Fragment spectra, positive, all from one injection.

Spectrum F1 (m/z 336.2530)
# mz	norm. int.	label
336.253	100.0	C20H34NO3+ (precursor)
318.242	13.3
219.076	3.7
219.051	3.4
99.081	4.7	C6H11O+
98.060	7.1	C5H8NO+
81.070	5.2	C6H9+
71.086	4.5	C5H11+
67.055	3.3	C5H7+
62.061	11.3	C2H8NO+
Annotation?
The ion is C20H34NO3+. Confidence 1.00. Observed at 3.9 min.

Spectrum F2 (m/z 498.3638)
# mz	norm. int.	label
487.359	5.6
321.676	4.9
303.305	4.8	C22H39+ loss of C2H13NO9
218.134	23.0
117.091	23.0	C6H13O2+
115.076	33.8	C6H11O2+
114.025	5.6
97.065	6.4	C6H9O+
59.050	100.0	C3H7O+
57.034	6.2	C3H5O+
Which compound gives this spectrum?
Likely formula C24H48O9 ([M+NH4]+, ion C24H52NO9+). Likely class: Organooxygen compounds. Confidence 0.85. Observed at 3.6 min.

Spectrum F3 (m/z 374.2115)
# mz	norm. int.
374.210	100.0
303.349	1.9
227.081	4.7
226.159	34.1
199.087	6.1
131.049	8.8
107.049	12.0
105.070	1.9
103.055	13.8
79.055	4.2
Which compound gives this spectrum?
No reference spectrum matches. Formula candidates: C25H28NO2+ (score 0.86, explains 61%). Assuming C25H28NO2+: peaks explained: 226.159 C16H20N+, 131.049 C9H7O+, 107.049 C7H7O+, 105.070 C8H9+, 103.055 C8H7+, 79.055 C6H7+. Observed at 3.7 min.

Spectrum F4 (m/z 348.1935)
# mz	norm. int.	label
348.193	76.4	C21H27NNaO2+ (precursor)
304.206	4.7
303.331	4.2
280.206	9.3	C20H26N+ loss of CHNaO2
249.063	6.0
200.141	100.0	C12H19NNa+ loss of C9H8O2
155.162	30.3
154.159	34.2	C10H20N+ loss of C11H7NaO2
136.062	24.3
86.097	7.7	C5H12N+
Best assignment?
Ion formula probably C21H27NNaO2+. Confidence 0.54. Observed at 3.3 min.
Candidates for C21H27NO2 [M+Na]+, with the chance of each: 2-[2-(4-tert-butylphenyl)ethylamino]-3-phenylpropanoic acid, CC(C)(C)c1ccc(CCNC(Cc2ccccc2)C(=O)O)cc1 0.15 | CC(C)c1ccc(CCCNC(Cc2ccccc2)C(=O)O)cc1 (in silico) 0.05 | not listed 0.80

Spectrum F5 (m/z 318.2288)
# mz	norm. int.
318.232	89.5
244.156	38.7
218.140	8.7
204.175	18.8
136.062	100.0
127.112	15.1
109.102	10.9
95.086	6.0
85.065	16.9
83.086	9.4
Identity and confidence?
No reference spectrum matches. Formula candidates: C17H28N5O+ (score 0.38, explains 87%). Low-mass fragments fit 136.062 C5H6N5+, 127.112 C8H15O+, 109.102 C8H13+, 95.086 C7H11+, 85.065 C5H9O+, 83.086 C6H11+. Observed at 3.5 min.

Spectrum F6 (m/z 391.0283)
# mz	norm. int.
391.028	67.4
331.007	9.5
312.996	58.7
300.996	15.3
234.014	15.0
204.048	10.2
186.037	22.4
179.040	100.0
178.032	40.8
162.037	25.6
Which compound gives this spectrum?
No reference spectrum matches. Formula candidates: C15H17Cl2N2O4S+ (score 0.24, explains 94%). Observed at 2.9 min.

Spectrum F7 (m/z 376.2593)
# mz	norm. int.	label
376.259	100.0	C21H34N3O3+ (precursor)
358.249	2.2
302.186	21.5	C17H24N3O2+ loss of C4H10O
293.186	11.3	C16H25N2O3+ loss of C5H9N
292.202	11.8	C16H26N3O2+ from *Nc1cc(NC(=O)C(C)(C)C)cc(NC(=O)C(C)(C)C)c1
275.175	7.2	C16H23N2O2+ from *c1cc(NC(=O)C(C)(C)C)cc(NC(=O)C(C)(C)C)c1
218.129	4.8	C12H16N3O+ loss of C9H18O2
209.129	12.2	C11H17N2O2+ loss of C10H17NO
126.055	2.6	C6H8NO2+
57.071	27.4	C4H9+ from *C(C)(C)C
What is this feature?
Likely CC(C)(C)C(=O)Nc1cc(NC(=O)C(C)(C)C)cc(NC(=O)C(C)(C)C)c1 (C21H33N3O3, [M+H]+). Likely class: Benzene and substituted derivatives. Confidence 0.75. Observed at 4.3 min.
Candidates for C21H33N3O3 [M+H]+, with the chance of each: CC(C)(C)C(=O)Nc1cc(NC(=O)C(C)(C)C)cc(NC(=O)C(C)(C)C)c1 0.75 | not listed 0.25

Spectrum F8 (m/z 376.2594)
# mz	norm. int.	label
376.259	100.0	C21H34N3O3+ (precursor)
358.249	2.3	C21H32N3O2+ loss of H2O
302.186	21.2	C17H24N3O2+ loss of C4H10O
293.186	11.1	C16H25N2O3+ loss of C5H9N
292.202	10.9	C16H26N3O2+ from *Nc1cc(NC(=O)C(C)(C)C)cc(NC(=O)C(C)(C)C)c1
275.175	6.1	C16H23N2O2+ from *c1cc(NC(=O)C(C)(C)C)cc(NC(=O)C(C)(C)C)c1
218.129	4.2	C12H16N3O+ loss of C9H18O2
209.129	11.3	C11H17N2O2+ loss of C10H17NO
126.055	2.0	C6H8NO2+
57.071	22.9	C4H9+ from *C(C)(C)C
Which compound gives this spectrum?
Likely CC(C)(C)C(=O)Nc1cc(NC(=O)C(C)(C)C)cc(NC(=O)C(C)(C)C)c1 (C21H33N3O3, [M+H]+). Likely class: Benzene and substituted derivatives. Confidence 0.75. Observed at 4.2 min.
Candidates for C21H33N3O3 [M+H]+, with the chance of each: CC(C)(C)C(=O)Nc1cc(NC(=O)C(C)(C)C)cc(NC(=O)C(C)(C)C)c1 0.75 | not listed 0.25

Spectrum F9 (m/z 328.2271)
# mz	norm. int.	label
328.227	100.0	C21H30NO2+ (precursor)
298.180	10.5	C19H24NO2+ loss of C2H6
179.167	23.5
178.159	23.5	C12H20N+ loss of C9H10O2
164.143	10.4	C11H18N+ loss of C10H12O2
163.148	21.0	C12H19+ loss of C9H11NO2
150.128	26.0	C10H16N+ loss of C11H14O2
136.112	28.0	C9H14N+ loss of C12H16O2
121.101	10.3	C9H13+
107.086	11.6	C8H11+
Best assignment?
Likely formula C21H29NO2 ([M+H]+, ion C21H30NO2+). Likely class: Carboxylic acids and derivatives. Confidence 0.85. Observed at 3.9 min.

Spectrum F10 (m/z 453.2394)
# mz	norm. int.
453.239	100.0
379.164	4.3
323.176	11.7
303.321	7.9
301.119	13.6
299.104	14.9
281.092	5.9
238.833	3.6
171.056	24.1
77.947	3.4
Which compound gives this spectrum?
Ion formula probably C21H38N2NaO5S+. A better scan would help confirm this. Observed at 3.6 min.

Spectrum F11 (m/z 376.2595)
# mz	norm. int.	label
376.260	100.0	C21H34N3O3+ (precursor)
302.186	22.3	C17H24N3O2+ loss of C4H10O
293.186	11.7	C16H25N2O3+ loss of C5H9N
292.202	11.6	C16H26N3O2+ from *Nc1cc(NC(=O)C(C)(C)C)cc(NC(=O)C(C)(C)C)c1
275.175	6.6	C16H23N2O2+ from *c1cc(NC(=O)C(C)(C)C)cc(NC(=O)C(C)(C)C)c1
219.070	2.2
218.129	4.3	C12H16N3O+ loss of C9H18O2
209.129	12.0	C11H17N2O2+ loss of C10H17NO
136.062	2.6
57.071	25.4	C4H9+ from *C(C)(C)C
What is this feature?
Likely CC(C)(C)C(=O)Nc1cc(NC(=O)C(C)(C)C)cc(NC(=O)C(C)(C)C)c1 (C21H33N3O3, [M+H]+). Likely class: Benzene and substituted derivatives. Confidence 0.74. Observed at 3.9 min.
Candidates for C21H33N3O3 [M+H]+, with the chance of each: CC(C)(C)C(=O)Nc1cc(NC(=O)C(C)(C)C)cc(NC(=O)C(C)(C)C)c1 0.74 | not listed 0.26

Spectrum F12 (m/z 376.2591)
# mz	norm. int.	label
376.259	100.0	C21H34N3O3+ (precursor)
358.249	2.3	C21H32N3O2+ loss of H2O
302.186	21.4	C17H24N3O2+ loss of C4H10O
293.186	11.3
292.202	10.7	C16H26N3O2+ from *Nc1cc(NC(=O)C(C)(C)C)cc(NC(=O)C(C)(C)C)c1
275.175	6.0	C16H23N2O2+ from *c1cc(NC(=O)C(C)(C)C)cc(NC(=O)C(C)(C)C)c1
218.129	4.1	C12H16N3O+ loss of C9H18O2
209.128	11.1	C11H17N2O2+ loss of C10H17NO
126.055	2.1	C6H8NO2+
57.071	21.6	C4H9+ from *C(C)(C)C
What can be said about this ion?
Likely CC(C)(C)C(=O)Nc1cc(NC(=O)C(C)(C)C)cc(NC(=O)C(C)(C)C)c1 (C21H33N3O3, [M+H]+). Likely class: Benzene and substituted derivatives. Confidence 0.75. Observed at 4.1 min.
Candidates for C21H33N3O3 [M+H]+, with the chance of each: CC(C)(C)C(=O)Nc1cc(NC(=O)C(C)(C)C)cc(NC(=O)C(C)(C)C)c1 0.75 | not listed 0.25

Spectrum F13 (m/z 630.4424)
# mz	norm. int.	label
303.324	13.4
267.111	6.8
234.039	6.2
227.261	7.1
216.984	49.0	C3H5O11+
158.177	6.0
131.070	23.8	C6H11O3+
117.091	20.7	C6H13O2+
59.050	100.0	C3H7O+
Annotation?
Likely formula C30H60O12 ([M+NH4]+, ion C30H64NO12+). A better scan would help confirm this. Confidence 0.89. Observed at 4.1 min.
Candidates for C30H60O12 [M+NH4]+, with the chance of each: CC(O)COC(C)COC(C)COC(C)COC(C)COC(C)COC(C)COC(C)COC(C)COC(C)C(=O)O (in silico) 0.10 | CC(O)COC(C)COC(C)COC(C)COC(C)COC(C)COC(C)COC(C)COC(C)COCCC(=O)O 0.04 | not listed 0.86

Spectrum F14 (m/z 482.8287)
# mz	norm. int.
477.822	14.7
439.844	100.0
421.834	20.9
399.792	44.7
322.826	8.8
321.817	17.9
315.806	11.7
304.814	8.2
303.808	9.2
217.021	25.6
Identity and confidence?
Reads as inorganic or metal-containing ion. Confidence 0.80. Observed at 2.9 min.

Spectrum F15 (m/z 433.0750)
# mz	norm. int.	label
433.075	100.0	C18H23Cl2N2O4S+ (precursor)
404.952	6.7
331.008	10.2	C13H13Cl2N2O2S+ loss of C5H10O2
312.996	19.5	C13H11Cl2N2OS+ loss of C5H12O3
300.996	13.4
186.037	8.0	C11H8NS+
179.040	62.4
178.032	53.2	C9H8NOS+
162.038	14.3	C9H8NS+
57.071	19.5	C4H9+
What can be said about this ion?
Ion formula probably C18H23Cl2N2O4S+. Confidence 0.58. Observed at 3.8 min.

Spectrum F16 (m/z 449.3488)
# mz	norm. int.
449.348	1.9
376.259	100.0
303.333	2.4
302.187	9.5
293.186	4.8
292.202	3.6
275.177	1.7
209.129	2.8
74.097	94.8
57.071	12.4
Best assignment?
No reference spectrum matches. Formula candidates: C25H45N4O3+ (score 0.62, explains 66%). The first would be C25H44N4O3 as [M+H]+. Assuming C25H45N4O3+: main product ions: 376.259 C21H34N3O3+, 74.097 C4H12N+, 57.071 C4H9+. Observed at 3.9 min.

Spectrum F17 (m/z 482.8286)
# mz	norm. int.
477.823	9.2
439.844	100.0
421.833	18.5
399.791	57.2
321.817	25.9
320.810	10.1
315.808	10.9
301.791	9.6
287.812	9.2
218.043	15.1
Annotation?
Reads as inorganic or metal-containing ion. Confidence 0.80. Observed at 3.1 min.

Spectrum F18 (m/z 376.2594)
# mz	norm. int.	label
376.259	100.0	C21H34N3O3+ (precursor)
358.249	2.3	C21H32N3O2+ loss of H2O
302.186	22.1	C17H24N3O2+ loss of C4H10O
293.186	11.0	C16H25N2O3+ loss of C5H9N
292.202	11.7	C16H26N3O2+ from *Nc1cc(NC(=O)C(C)(C)C)cc(NC(=O)C(C)(C)C)c1
275.175	7.0	C16H23N2O2+ from *c1cc(NC(=O)C(C)(C)C)cc(NC(=O)C(C)(C)C)c1
218.129	4.5	C12H16N3O+ loss of C9H18O2
209.128	12.5	C11H17N2O2+ loss of C10H17NO
126.055	2.4	C6H8NO2+
57.071	26.2	C4H9+ from *C(C)(C)C
What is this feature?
Likely CC(C)(C)C(=O)Nc1cc(NC(=O)C(C)(C)C)cc(NC(=O)C(C)(C)C)c1 (C21H33N3O3, [M+H]+). Likely class: Benzene and substituted derivatives. Confidence 0.75. Observed at 4.0 min.
Candidates for C21H33N3O3 [M+H]+, with the chance of each: CC(C)(C)C(=O)Nc1cc(NC(=O)C(C)(C)C)cc(NC(=O)C(C)(C)C)c1 0.75 | not listed 0.25

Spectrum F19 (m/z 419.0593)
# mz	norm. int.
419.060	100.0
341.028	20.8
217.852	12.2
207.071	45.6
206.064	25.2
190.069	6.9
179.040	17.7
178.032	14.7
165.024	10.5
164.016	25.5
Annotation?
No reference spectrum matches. Formula candidates: C17H21Cl2N2O4S+ (score 0.12, explains 87%). Observed at 3.7 min.

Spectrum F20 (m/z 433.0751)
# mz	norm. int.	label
433.075	100.0	C18H23Cl2N2O4S+ (precursor)
331.006	9.1
312.996	37.2	C13H11Cl2N2OS+ loss of C5H12O3
234.014	7.1	C12H9ClNS+ loss of C6H14ClNO4
220.079	20.3	C12H14NOS+
186.037	8.8	C11H8NS+
179.040	73.5
178.032	43.4	C9H8NOS+
162.037	14.5	C9H8NS+
57.071	21.8	C4H9+
Best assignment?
Ion formula probably C18H23Cl2N2O4S+. Confidence 0.58. Observed at 4.0 min.

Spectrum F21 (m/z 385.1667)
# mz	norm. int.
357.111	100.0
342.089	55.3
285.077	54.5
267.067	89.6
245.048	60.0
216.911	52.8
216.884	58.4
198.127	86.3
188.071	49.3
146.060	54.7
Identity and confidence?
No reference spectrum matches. No confident formula. Low-mass fragments fit 146.060 C9H8NO+. Observed at 3.4 min.

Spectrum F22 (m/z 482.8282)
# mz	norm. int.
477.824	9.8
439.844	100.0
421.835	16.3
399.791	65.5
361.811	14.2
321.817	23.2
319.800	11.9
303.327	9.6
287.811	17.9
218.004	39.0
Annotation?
Reads as inorganic or metal-containing ion. Confidence 0.80. Observed at 2.6 min.

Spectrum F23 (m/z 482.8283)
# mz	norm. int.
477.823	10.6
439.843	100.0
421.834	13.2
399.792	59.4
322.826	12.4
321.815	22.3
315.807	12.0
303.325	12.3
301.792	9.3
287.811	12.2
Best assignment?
Reads as inorganic or metal-containing ion. Confidence 0.80. Observed at 2.7 min.

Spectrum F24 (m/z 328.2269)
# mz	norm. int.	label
328.227	100.0	C21H30NO2+ (precursor)
282.222	26.3	C20H28N+ loss of CH2O2
179.167	15.9
178.159	10.2	C12H20N+ loss of C9H10O2
164.143	9.5	C11H18N+ loss of C10H12O2
163.148	11.4	C12H19+ loss of C9H11NO2
150.128	13.5	C10H16N+ loss of C11H14O2
136.112	9.1	C9H14N+ loss of C12H16O2
121.101	7.7	C9H13+
105.070	11.2	C8H9+
Identity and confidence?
Likely formula C21H29NO2 ([M+H]+, ion C21H30NO2+). Likely class: Carboxylic acids and derivatives. Confidence 0.85. Observed at 3.5 min.

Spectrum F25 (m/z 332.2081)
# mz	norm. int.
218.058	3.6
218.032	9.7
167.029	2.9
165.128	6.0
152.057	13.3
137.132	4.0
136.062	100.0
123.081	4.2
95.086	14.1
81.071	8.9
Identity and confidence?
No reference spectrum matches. Formula candidates: C17H26N5O2+ (score 0.43, explains 68%). Low-mass fragments fit 165.128 C11H17O+, 136.062 C5H6N5+, 95.086 C7H11+. Observed at 2.9 min.

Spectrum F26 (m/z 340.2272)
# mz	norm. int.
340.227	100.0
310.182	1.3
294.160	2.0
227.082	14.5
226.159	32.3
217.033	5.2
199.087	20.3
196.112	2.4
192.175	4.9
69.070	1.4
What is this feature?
Ion formula probably C22H30NO2+. Observed at 3.6 min.

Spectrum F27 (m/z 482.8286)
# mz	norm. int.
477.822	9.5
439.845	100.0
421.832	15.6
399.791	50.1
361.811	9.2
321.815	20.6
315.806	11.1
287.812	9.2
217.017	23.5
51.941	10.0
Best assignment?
Reads as inorganic or metal-containing ion. Confidence 0.80. Observed at 2.9 min.

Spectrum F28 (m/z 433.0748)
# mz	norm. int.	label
433.075	100.0	C18H23Cl2N2O4S+ (precursor)
331.006	9.8
312.996	24.8	C13H11Cl2N2OS+ loss of C5H12O3
303.329	12.0
300.995	11.3
220.079	12.5
179.040	49.1
178.032	67.0	C9H8NOS+
162.037	11.2	C9H8NS+
57.070	14.1	C4H9+
What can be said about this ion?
Ion formula probably C18H23Cl2N2O4S+. Confidence 0.58. Observed at 3.9 min.

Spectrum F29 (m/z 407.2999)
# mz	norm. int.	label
220.206	16.4
219.078	7.3
219.054	11.5
157.122	7.9	C9H17O2+
117.092	6.0	C6H13O2+
115.076	13.9	C6H11O2+
99.081	8.4	C6H11O+
81.070	9.0	C6H9+
59.050	37.5	C3H7O+
57.034	100.0	C3H5O+
What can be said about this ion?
Tentatively C=CCOCC(C)OCC(C)OCC(C)OCC(C)OCC(C)OCC(C)O or a related isomer (C21H42O7, [M+H]+). Likely class: Organooxygen compounds. Confidence 0.50. Observed at 4.1 min.
Candidates, with the chance of each: C=CCOCC(C)OCC(C)OCC(C)OCC(C)OCC(C)OCC(C)O as [M+H]+ 0.42 | PPG (7), CC(O)COC(C)COC(C)COC(C)COC(C)COC(C)COC(C)CO as [M+H-H2O]+ 0.09 | not listed 0.49

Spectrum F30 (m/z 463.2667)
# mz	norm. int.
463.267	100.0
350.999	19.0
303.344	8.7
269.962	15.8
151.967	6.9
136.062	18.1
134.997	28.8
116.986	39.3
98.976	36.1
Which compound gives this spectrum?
The ion is C21H44KO8+. This ion alone may not settle the call. Much of the strong signal is not assigned to this ion. Observed at 3.0 min.

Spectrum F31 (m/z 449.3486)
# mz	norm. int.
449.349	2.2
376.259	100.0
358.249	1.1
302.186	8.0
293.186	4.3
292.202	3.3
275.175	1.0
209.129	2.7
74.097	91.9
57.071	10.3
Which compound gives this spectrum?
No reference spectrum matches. Formula candidates: C25H45N4O3+ (score 0.75, explains 76%). The first would be C25H44N4O3 as [M+H]+. Assuming C25H45N4O3+: peaks explained: 376.259 C21H34N3O3+, 293.186 C16H25N2O3+, 74.097 C4H12N+, 57.071 C4H9+. Observed at 4.2 min.

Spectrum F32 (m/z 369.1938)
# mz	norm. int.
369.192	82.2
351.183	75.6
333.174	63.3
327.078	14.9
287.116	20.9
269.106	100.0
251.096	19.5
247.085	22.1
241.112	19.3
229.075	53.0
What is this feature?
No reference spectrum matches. Formula candidates: C16H33O7S+ (score 0.33, explains 76%); C19H30ClN2O3+ (score 0.12, explains 78%). Mass differences fit H2O to 351.183, 2 H2O to 333.174. Observed at 3.3 min.

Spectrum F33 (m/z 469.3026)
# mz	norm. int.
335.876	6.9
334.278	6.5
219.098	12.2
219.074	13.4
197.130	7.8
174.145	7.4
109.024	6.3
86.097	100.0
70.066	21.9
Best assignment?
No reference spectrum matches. No confident formula. Low-mass fragments fit 86.097 C5H12N+, 70.066 C4H8N+. Observed at 2.7 min.

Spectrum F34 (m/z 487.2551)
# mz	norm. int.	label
333.089	10.3
303.312	18.2
263.139	11.3	C14H19N2O3+
229.155	20.1	C11H21N2O3+
120.081	31.4	C8H10N+
116.071	31.8	C5H10NO2+
89.060	7.5
86.097	20.6	C5H12N+
70.066	100.0	C4H8N+
53.911	5.8
What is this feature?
Ion formula probably C25H35N4O6+. Confidence 0.66. Observed at 2.6 min.
Candidates for C25H34N4O6 [M+H]+, with the chance of each: CC(C)CC(NC(=O)C(Cc1ccccc1)NC(=O)C1CCC(=O)N1)C(=O)N1CCCC1C(=O)O (in silico) 0.14 | not listed 0.86

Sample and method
Source given for the study: Staphylococcus
Mass spectrometer: Q Exactive HF
Preparation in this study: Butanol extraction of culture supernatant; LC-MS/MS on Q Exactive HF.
Data set: Staphylococcus epidermidis antimicrobial peptides and heterologous BGC knockout
MassIVE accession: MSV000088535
